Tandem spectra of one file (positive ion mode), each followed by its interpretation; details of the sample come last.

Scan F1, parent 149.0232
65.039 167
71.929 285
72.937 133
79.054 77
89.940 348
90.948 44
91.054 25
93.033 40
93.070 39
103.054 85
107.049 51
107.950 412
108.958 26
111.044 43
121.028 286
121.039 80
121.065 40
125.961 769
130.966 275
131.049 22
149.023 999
Reads as inorganic or metal-containing ion. Estimated probability 0.80. tR 106 s.

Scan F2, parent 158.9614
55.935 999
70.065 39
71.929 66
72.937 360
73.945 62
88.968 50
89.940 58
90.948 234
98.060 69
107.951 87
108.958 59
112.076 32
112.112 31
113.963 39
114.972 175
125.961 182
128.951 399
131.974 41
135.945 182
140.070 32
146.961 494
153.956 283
Reads as inorganic or metal-containing ion. Estimated probability 0.80. tR 107 s.

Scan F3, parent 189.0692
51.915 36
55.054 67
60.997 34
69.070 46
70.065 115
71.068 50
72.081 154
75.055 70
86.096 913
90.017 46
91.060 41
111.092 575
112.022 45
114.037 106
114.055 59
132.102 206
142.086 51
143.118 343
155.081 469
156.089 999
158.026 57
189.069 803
Best ion formula, uncertain: C7H13N2O2S+. This scan alone may not settle the call. Estimated probability 0.74. tR 104 s.
Annotated peaks: 189.069 C7H13N2O2S+ precursor | 158.026 C6H8NO2S+ | 155.081 C7H11N2O2+ | 142.086 C7H12NO2+ | 114.055 C5H8NO2+ | 114.037 C5H8NS+ | 112.022 C5H6NS+ | 111.092 C6H11N2+ | 86.096 C5H12N+ | 75.055 C2H7N2O+ | 72.081 C4H10N+ | 70.065 C4H8N+ | 69.070 C5H9+ | 55.054 C4H7+

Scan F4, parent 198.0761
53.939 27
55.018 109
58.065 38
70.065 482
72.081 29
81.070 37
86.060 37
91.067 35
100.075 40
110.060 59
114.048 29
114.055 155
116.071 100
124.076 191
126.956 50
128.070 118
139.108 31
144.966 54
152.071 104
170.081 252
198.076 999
[M+H-H2O]+ of C9H13NO5, probably Succinyl-L-proline, O=C(O)CCC(=O)N1CCCC1C(=O)O. Estimated probability 0.78. tR 105 s.
Candidates for C9H13NO5 [M+H-H2O]+, with the chance of each: Succinyl-L-proline, O=C(O)CCC(=O)N1CCCC1C(=O)O: 0.78 | something else: 0.22
Annotated peaks: 198.076 C9H12NO4+ precursor | 170.081 C8H12NO3+ | 152.071 C8H10NO2+ | 128.070 C6H10NO2+ | 124.076 C7H10NO+ | 116.071 C5H10NO2+ from *N1CCCC1C(=O)O | 114.055 C5H8NO2+ from *N1CCCC1C(=O)O | 110.060 C6H8NO+ | 100.075 C5H10NO+ | 86.060 C4H8NO+ | 81.070 C6H9+ | 70.065 C4H8N+ pyrrolinium (proline/pyrrolidine immonium) | 58.065 C3H8N+ | 55.018 C3H3O+

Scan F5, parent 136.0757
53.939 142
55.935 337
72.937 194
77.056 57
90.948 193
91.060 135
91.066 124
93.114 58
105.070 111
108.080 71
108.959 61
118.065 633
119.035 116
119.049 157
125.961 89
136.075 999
Composition C8H10NO+; not identified further. tR 102 s.

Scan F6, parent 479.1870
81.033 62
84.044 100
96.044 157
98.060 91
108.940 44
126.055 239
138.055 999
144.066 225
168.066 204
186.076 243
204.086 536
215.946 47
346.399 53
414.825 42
[M+H-H2O]+ of C19H32N2O13; probably (NAG)(NAM)-None, CC(=O)NC1C(OC2C(CO)OC(O)C(NC(C)=O)C2OC(C)C(=O)O)OC(CO)C(O)C1O or a near isomer. Estimated probability 0.81. tR 102 s.
Candidates, with the chance of each: (NAG)(NAM)-None, CC(=O)NC1C(OC2C(CO)OC(O)C(NC(C)=O)C2OC(C)C(=O)O)OC(CO)C(O)C1O as [M+H-H2O]+: 0.48 | (NAG)(anNAM)-None, CC(=O)NC1C(OC2C3COC(O3)C(NC(C)=O)C2OC(C)C(=O)O)OC(CO)C(O)C1O as [M+H]+: 0.07 | beta-MurNAc-(1->4)-GlcpNAc, CC(=O)NC1C(O)OC(CO)C(OC2OC(CO)C(O)C(OC(C)C(=O)O)C2NC(C)=O)C1O as [M+H-H2O]+: 0.07 | CC(=O)NC1C(OC(=O)C(C)OC2C(O)C(CO)OC(O)C2NC(C)=O)OC(CO)C(O)C1O as [M+H-H2O]+: 0.03 | something else: 0.35
Annotated peaks: 204.086 C8H14NO5+ | 186.076 C8H12NO4+ | 168.066 C8H10NO3+ | 144.066 C6H10NO3+ | 138.055 C7H8NO2+ | 126.055 C6H8NO2+ | 98.060 C5H8NO+ | 96.044 C5H6NO+ | 84.044 C4H6NO+ | 81.033 C5H5O+

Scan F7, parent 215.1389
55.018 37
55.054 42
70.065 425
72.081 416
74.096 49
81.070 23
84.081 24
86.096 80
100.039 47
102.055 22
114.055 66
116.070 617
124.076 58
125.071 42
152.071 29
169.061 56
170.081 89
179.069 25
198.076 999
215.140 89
Ion C10H19N2O3+, likely [M+H]+ of C10H18N2O3; structure open. Class: Carboxylic acids and derivatives. Estimated probability 0.72. tR 101 s.
Candidates for C10H18N2O3 [M+H]+, with the chance of each: Valylproline, CC(C)C(N)C(=O)N1CCCC1C(=O)O: 0.26 | something else: 0.74
Annotated peaks: 215.140 C10H19N2O3+ precursor | 170.081 C8H12NO3+ | 125.071 C6H9N2O+ | 124.076 C7H10NO+ | 116.070 C5H10NO2+ | 114.055 C5H8NO2+ | 100.039 C4H6NO2+ | 86.096 C5H12N+ | 74.096 C4H12N+ | 72.081 C4H10N+ | 70.065 C4H8N+ | 55.054 C4H7+

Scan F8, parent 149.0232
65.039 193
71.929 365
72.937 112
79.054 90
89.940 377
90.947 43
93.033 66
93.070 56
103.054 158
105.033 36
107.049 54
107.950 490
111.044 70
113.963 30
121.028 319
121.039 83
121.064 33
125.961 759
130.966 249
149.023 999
Reads as inorganic or metal-containing ion. Estimated probability 0.80. tR 102 s.

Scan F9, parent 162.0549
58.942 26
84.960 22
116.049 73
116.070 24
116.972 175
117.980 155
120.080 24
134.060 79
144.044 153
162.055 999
Ion C9H8NO2+, likely [M+H]+ of C9H7NO2; structure open. tR 107 s.

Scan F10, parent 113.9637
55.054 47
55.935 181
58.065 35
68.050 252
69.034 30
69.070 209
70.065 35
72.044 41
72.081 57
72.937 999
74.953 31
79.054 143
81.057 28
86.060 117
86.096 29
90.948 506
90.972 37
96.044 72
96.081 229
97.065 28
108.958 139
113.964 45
Likely iron adduct ion: FeC2H4NO+. Estimated probability 0.97. tR 103 s.

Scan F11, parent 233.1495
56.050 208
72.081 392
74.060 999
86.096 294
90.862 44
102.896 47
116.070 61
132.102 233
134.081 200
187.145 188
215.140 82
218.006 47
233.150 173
Ion C10H21N2O4+, likely [M+H]+ of C10H20N2O4; structure open. Estimated probability 0.95. tR 104 s.
Candidates for C10H20N2O4 [M+H]+, with the chance of each: Threonylleucine, CC(C)CC(NC(=O)C(N)C(C)O)C(=O)O: 0.30 | Thr-Ile, CCC(C)C(NC(=O)C(N)C(C)O)C(=O)O: 0.10 | something else: 0.60
Annotated peaks: 233.150 C10H21N2O4+ precursor | 187.145 C9H19N2O2+ | 134.081 C5H12NO3+ | 132.102 C6H14NO2+ | 116.070 C5H10NO2+ | 86.096 C5H12N+ | 74.060 C3H8NO+ | 72.081 C4H10N+ | 56.050 C3H6N+

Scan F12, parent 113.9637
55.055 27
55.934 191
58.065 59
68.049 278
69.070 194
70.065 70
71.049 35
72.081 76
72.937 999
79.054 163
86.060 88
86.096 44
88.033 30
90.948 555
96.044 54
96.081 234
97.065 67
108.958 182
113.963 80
Likely iron adduct ion: FeC2H4NO+. Estimated probability 0.97. tR 99 s.

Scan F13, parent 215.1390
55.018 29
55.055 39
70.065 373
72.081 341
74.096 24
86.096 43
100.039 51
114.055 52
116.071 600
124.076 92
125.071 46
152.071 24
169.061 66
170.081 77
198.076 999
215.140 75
Ion C10H19N2O3+, likely [M+H]+ of C10H18N2O3; structure open. Class: Carboxylic acids and derivatives. Estimated probability 0.73. tR 97 s.
Candidates for C10H18N2O3 [M+H]+, with the chance of each: Valylproline, CC(C)C(N)C(=O)N1CCCC1C(=O)O: 0.26 | something else: 0.74
Annotated peaks: 215.140 C10H19N2O3+ precursor | 170.081 C8H12NO3+ | 125.071 C6H9N2O+ | 124.076 C7H10NO+ | 116.071 C5H10NO2+ | 114.055 C5H8NO2+ | 100.039 C4H6NO2+ | 86.096 C5H12N+ | 72.081 C4H10N+ | 70.065 C4H8N+

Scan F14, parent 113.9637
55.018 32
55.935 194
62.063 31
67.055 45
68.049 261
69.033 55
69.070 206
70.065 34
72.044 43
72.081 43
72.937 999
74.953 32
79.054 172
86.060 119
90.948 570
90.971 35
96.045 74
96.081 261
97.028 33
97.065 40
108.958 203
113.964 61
Likely iron adduct ion: FeC2H4NO+. Estimated probability 0.97. tR 107 s.

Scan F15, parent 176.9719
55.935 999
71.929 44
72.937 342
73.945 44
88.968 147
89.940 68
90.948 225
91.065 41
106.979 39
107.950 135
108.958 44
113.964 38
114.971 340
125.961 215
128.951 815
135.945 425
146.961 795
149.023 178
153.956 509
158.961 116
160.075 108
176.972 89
Reads as inorganic or metal-containing ion. Estimated probability 0.80. tR 100 s.

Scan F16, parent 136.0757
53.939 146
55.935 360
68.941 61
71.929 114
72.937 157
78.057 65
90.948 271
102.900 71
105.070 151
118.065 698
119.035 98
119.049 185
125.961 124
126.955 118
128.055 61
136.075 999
Composition C8H10NO+; not identified further. tR 99 s.

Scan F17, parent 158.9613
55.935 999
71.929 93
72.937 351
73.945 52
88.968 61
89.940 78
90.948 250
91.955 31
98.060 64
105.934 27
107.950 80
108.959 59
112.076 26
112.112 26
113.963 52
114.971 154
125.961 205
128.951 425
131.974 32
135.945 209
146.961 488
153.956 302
Reads as inorganic or metal-containing ion. Estimated probability 0.80. tR 99 s.

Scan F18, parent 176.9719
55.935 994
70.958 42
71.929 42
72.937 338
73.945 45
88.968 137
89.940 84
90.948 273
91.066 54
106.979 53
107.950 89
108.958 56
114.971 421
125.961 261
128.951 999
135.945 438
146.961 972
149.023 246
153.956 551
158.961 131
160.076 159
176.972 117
Reads as inorganic or metal-containing ion. Estimated probability 0.80. tR 104 s.

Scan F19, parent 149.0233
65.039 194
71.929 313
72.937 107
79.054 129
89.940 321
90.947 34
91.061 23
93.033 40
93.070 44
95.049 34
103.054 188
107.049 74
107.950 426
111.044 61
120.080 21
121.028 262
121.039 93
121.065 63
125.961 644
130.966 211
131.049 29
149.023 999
Reads as inorganic or metal-containing ion. Estimated probability 0.80. tR 99 s.

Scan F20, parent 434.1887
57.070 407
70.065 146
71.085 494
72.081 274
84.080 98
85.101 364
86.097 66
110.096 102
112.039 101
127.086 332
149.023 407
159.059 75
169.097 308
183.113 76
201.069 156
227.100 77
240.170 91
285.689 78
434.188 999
Ion C17H32N5O4S2+, likely [M+H]+ of C17H31N5O4S2; structure open. This scan alone may not settle the call. Estimated probability 0.81. tR 102 s.
Annotated peaks: 434.188 C17H32N5O4S2+ precursor | 240.170 C12H22N3O2+ | 227.100 C6H19N4OS2+ | 183.113 C9H15N2O2+ | 169.097 C8H13N2O2+ | 159.059 C6H11N2OS+ | 149.023 C8H5O3+ | 127.086 C6H11N2O+ | 112.039 C5H6NO2+ | 110.096 C7H12N+ | 86.097 C5H12N+ | 85.101 C6H13+ | 84.080 C5H10N+ | 72.081 C4H10N+ | 71.085 C5H11+ | 70.065 C4H8N+ | 57.070 C4H9+

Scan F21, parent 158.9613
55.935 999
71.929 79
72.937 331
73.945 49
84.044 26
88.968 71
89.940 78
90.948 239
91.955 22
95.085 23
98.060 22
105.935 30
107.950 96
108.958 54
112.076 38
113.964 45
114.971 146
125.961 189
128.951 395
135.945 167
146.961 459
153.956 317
Reads as inorganic or metal-containing ion. Estimated probability 0.80. tR 103 s.

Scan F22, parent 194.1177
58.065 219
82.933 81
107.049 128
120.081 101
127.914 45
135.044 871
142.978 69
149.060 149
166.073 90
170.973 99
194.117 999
[M]+ of C11H16NO2; best candidate, uncertain: (4-carboxyphenyl)methyl-trimethylazanium, C[N+](C)(C)Cc1ccc(C(=O)O)cc1. Estimated probability 0.54. tR 100 s.
Candidates for C11H16NO2 [M]+, with the chance of each: (4-carboxyphenyl)methyl-trimethylazanium, C[N+](C)(C)Cc1ccc(C(=O)O)cc1: 0.54 | (3-carboxyphenyl)methyl-trimethylazanium, C[N+](C)(C)Cc1cccc(C(=O)O)c1: 0.06 | something else: 0.40
Annotated peaks: 194.117 C11H16NO2+ precursor | 149.060 C9H9O2+ | 135.044 C8H7O2+ | 120.081 C8H10N+ | 107.049 C7H7O+ | 58.065 C3H8N+

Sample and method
Organism or sample type: Mus musculus
Mass spectrometer: Q Exactive
Sample metadata: material: feces; genotype: heterozygous Baat knockout; extract: 70% methanol
Data set: BAAT knockout mouse metabolome
Accession: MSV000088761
